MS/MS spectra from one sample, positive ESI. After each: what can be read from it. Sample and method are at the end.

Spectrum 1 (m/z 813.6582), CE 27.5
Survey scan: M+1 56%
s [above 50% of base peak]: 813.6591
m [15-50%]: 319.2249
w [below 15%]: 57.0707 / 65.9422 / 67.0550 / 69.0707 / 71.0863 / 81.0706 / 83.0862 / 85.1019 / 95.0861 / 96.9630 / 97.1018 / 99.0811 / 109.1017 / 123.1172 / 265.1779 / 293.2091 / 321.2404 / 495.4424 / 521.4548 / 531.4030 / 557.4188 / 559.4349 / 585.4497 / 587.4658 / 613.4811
Tentative composition C49H90NaO7+. tR 15.0 min.
Fragment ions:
  57.0707 C4H9+
  67.0550 C5H7+
  69.0707 C5H9+
  71.0863 C5H11+
  81.0706 C6H9+
  83.0862 C6H11+
  85.1019 C6H13+
  95.0861 C7H11+
  97.1018 C7H13+
  99.0811 C6H11O+
  109.1017 C8H13+
  265.1779 C14H26NaO3+
  293.2091 C16H30NaO3+
  319.2249 C18H32NaO3+
  321.2404 C18H34NaO3+
  521.4548 C31H62NaO4+
  531.4030 C31H56NaO5+
  557.4188 C33H58NaO5+
  559.4349 C33H60NaO5+
  585.4497 C35H62NaO5+
  587.4658 C35H64NaO5+
  613.4811 C37H66NaO5+
  813.6591 C49H90NaO7+ (precursor)

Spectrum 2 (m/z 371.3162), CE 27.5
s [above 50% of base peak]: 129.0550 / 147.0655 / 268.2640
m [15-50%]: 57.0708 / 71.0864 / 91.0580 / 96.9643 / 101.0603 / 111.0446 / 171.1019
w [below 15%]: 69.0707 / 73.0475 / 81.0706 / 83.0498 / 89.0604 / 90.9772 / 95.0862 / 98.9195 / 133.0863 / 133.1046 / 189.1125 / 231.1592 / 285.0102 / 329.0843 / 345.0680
Tentatively Di(2-ethylhexyl) adipate, CCCCC(CC)COC(=O)CCCCC(=O)OCC(CC)CCCC (C22H42O4, [M+H]+). Class: Fatty Acyls. Estimated probability 0.68. The spectrum may be mixed. tR 15.0 min.
Fragment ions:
  57.0708 C4H9+
  69.0707 C5H9+
  71.0864 C5H11+
  81.0706 C6H9+
  83.0498 C5H7O+
  95.0862 C7H11+
  101.0603 C5H9O2+
  111.0446 C6H7O2+
  129.0550 C6H9O3+
  147.0655 C6H11O4+
  171.1019 C9H15O3+
  189.1125 C9H17O4+
Candidates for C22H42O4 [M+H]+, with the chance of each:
  Di(2-ethylhexyl) adipate, CCCCC(CC)COC(=O)CCCCC(=O)OCC(CC)CCCC (0.68)
  Dioctyl adipate, CCCCCCCCOC(=O)CCCCC(=O)OCCCCCCCC (0.08)
  not listed (0.24)

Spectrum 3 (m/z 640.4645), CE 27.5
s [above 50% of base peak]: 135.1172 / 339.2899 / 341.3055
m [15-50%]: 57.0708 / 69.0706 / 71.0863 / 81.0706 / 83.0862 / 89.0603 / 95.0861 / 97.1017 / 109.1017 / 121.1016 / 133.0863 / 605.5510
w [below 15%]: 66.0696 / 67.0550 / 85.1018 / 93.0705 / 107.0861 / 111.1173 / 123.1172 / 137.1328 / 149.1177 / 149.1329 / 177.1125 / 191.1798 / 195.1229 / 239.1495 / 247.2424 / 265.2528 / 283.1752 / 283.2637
Tentative composition C32H66NO11+. The call may need more than this one scan. Estimated probability 0.79. The spectrum may be mixed. tR 15.0 min.
Fragment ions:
  57.0708 C4H9+
  67.0550 C5H7+
  69.0706 C5H9+
  71.0863 C5H11+
  81.0706 C6H9+
  83.0862 C6H11+
  85.1018 C6H13+
  89.0603 C4H9O2+
  93.0705 C7H9+
  95.0861 C7H11+
  97.1017 C7H13+
  107.0861 C8H11+
  109.1017 C8H13+
  111.1173 C8H15+
  133.0863 C6H13O3+
  137.1328 C10H17+
  177.1125 C8H17O4+
  191.1798 C14H23+
  195.1229 C8H19O5+
  239.1495 C10H23O6+
  247.2424 C18H31+
  283.2637 C18H35O2+
  339.2899 C21H39O3+
  341.3055 C21H41O3+

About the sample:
Source: Homo sapiens
Instrument: Thermo Q Exactive Orbitrap
Preparation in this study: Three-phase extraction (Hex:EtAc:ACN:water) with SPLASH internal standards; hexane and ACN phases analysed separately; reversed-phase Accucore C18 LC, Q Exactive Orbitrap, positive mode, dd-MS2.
Sample: extract: hexane phase (neutral lipids); material: adipose tissue; clinical group: healthy; sample source: Gluteal WAT; chromatography: Reversed phase; Thermo Accucore C18 (150 x 2.1mm,2.6um)
Project: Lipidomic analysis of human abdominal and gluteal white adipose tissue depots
